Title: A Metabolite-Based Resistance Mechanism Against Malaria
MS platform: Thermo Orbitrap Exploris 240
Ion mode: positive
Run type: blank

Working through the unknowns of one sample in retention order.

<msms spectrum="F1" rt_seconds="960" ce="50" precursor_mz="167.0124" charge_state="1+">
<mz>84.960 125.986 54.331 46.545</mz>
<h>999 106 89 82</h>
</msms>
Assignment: Reads as inorganic or metal-containing ion. A better scan would help confirm this.

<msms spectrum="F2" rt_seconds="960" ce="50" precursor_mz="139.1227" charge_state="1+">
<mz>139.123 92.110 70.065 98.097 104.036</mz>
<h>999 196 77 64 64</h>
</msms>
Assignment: Composition C8H15N2+; not identified further. A better scan would help confirm this.

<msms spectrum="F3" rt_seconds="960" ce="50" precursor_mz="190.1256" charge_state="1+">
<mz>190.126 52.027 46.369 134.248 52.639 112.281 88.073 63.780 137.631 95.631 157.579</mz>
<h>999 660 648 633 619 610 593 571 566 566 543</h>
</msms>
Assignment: Composition C9H20NOS+; not identified further. A better scan would help confirm this. Much of the strong signal is not assigned to this ion.

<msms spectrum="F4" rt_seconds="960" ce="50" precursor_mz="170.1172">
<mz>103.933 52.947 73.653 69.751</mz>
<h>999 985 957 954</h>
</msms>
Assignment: Composition C9H16NO2+; not identified further. A better scan would help confirm this. Much of the strong signal is not assigned to this ion.

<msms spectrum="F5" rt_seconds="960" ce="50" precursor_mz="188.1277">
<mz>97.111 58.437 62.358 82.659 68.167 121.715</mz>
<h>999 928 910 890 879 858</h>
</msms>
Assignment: Best ion formula, uncertain: C9H18NO3+. This ion alone may not settle the call. Much of the strong signal is not assigned to this ion. The spectrum may be mixed.

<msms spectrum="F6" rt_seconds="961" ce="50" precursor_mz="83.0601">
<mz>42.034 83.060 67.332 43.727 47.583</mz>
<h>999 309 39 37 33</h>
<assignment>"C2H4N+ (loss of C2H3N)" "C4H7N2+ precursor" "" "" ""</assignment>
</msms>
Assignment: Composition C4H7N2+; not identified further. A better scan would help confirm this.

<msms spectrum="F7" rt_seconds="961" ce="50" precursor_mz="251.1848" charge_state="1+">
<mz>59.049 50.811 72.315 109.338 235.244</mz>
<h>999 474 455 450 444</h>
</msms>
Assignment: Best ion formula, uncertain: C12H27O5+. A better scan would help confirm this. Much of the strong signal is not assigned to this ion.

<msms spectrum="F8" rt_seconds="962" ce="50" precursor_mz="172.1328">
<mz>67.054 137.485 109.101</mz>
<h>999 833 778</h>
<assignment>"C5H7+" "" "C8H13+ (loss of CH5NO2)"</assignment>
</msms>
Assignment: Composition C9H18NO2+; not identified further.

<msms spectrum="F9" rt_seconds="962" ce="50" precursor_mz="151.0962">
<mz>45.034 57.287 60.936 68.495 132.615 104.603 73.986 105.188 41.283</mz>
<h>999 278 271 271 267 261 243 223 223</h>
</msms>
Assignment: Composition C6H15O4+; not identified further. Much of the strong signal is not assigned to this ion.

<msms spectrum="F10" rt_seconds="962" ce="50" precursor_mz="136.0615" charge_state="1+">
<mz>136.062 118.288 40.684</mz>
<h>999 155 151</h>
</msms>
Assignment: Best ion formula, uncertain: C5H6N5+. Possibly formed in the source.

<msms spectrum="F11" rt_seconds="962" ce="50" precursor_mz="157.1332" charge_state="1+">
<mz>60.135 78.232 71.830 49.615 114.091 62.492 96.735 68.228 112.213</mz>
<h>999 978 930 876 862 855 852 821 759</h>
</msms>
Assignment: Best ion formula, uncertain: C8H17N2O+. A better scan would help confirm this. Much of the strong signal is not assigned to this ion.

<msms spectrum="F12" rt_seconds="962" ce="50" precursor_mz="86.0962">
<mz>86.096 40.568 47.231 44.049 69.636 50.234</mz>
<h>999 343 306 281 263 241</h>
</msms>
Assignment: Composition C5H12N+; not identified further. A better scan would help confirm this.

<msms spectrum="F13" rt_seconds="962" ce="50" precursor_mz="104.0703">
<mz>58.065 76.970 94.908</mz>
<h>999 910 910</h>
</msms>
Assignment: C4H10NO2+; most likely C4H9NO2 as [M+H]+. No structure assigned.

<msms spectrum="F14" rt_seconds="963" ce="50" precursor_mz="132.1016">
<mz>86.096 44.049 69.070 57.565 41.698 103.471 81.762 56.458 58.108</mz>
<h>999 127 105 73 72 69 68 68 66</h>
<assignment>"C5H12N+ (loss of CH2O2)" "C2H6N+ (loss of C4H8O2)" "C5H9+ (loss of CH5NO2)" "" "" "" "" "" ""</assignment>
</msms>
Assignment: Likely Leucine, CC(C)CC(N)C(=O)O or a close isomer (C6H13NO2, [M+H]+). Class: Carboxylic acids and derivatives.
Ranked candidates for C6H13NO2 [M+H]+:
  Leucine, CC(C)CC(N)C(=O)O 0.82
  other 0.18

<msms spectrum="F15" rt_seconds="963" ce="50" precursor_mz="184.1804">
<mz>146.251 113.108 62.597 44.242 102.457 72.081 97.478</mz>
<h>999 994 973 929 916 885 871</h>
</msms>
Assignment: Composition C10H22N3+; not identified further. Much of the strong signal is not assigned to this ion.
